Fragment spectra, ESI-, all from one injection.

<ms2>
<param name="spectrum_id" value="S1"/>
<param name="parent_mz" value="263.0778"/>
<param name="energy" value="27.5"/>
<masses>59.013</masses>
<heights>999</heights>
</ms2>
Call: Formula candidates: C11H11N4O4- (85% of fragment height). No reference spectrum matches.

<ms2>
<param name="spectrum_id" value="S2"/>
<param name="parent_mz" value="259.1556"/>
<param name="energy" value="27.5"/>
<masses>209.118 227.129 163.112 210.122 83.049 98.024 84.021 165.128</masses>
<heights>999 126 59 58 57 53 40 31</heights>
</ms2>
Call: Losses from the precursor: CH4O to 227.129. Formula candidates: C13H23O5- (44% of fragment height). The first would be C13H24O5 as [M-H]-. Assuming C13H23O5-: main product ions: 227.129 C12H19O4-, 209.118 C12H17O3-, 163.112 C11H15O-. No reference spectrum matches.

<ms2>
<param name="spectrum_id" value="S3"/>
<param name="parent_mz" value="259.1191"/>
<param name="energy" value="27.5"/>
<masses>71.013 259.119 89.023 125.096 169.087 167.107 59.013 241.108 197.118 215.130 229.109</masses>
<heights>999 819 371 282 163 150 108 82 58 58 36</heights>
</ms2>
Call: C12H19O6-; most likely C12H20O6 as [M-H]-. No structure assigned.

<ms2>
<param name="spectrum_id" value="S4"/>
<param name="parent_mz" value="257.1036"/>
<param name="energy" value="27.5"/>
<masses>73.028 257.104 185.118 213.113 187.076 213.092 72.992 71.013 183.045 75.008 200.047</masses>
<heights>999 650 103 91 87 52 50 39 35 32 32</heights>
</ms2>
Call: C12H17O6-; most likely C12H18O6 as [M-H]-. No structure assigned.

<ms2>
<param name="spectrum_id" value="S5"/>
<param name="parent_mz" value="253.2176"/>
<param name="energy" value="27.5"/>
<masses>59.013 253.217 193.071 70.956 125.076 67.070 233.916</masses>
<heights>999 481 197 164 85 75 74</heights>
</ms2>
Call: C16H29O2-; most likely C16H30O2 as [M-H]-. No structure assigned.

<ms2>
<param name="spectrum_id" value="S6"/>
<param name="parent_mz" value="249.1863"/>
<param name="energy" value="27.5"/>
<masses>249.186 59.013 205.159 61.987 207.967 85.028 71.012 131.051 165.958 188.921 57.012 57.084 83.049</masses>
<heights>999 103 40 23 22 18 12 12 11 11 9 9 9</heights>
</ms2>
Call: Composition C16H25O2-; not identified further.

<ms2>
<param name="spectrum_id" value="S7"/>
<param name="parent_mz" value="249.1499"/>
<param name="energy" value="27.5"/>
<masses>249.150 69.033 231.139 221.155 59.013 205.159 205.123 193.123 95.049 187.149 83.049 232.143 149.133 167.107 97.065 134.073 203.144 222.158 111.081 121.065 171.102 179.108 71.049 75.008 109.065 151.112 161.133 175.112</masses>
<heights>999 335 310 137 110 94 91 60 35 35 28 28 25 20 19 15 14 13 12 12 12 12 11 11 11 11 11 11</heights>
<ion>"C15H21O3- precursor" "" "C15H19O2-" "C14H21O2-" "" "C14H21O-" "C13H17O2-" "C12H17O2-" "" "C14H19-" "" "" "C11H17-" "" "" "" "C14H19O-" "" "" "" "" "" "" "" "" "" "" ""</ion>
</ms2>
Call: Tentative composition C15H21O3-. This spectrum alone may not be enough to confirm it.

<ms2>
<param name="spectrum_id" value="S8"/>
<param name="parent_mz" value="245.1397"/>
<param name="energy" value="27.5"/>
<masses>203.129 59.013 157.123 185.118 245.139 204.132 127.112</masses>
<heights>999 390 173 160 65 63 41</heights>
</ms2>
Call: Losses from the precursor: C2H2O to 203.129, C2H4O2 to 185.118. Formula: undetermined. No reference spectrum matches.

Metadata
Species named by the depositors: Causonis japonica
MS platform: Q Exactive
Project: Reference metabolome of Causonis japonica, several tissues, redundant spectra removed
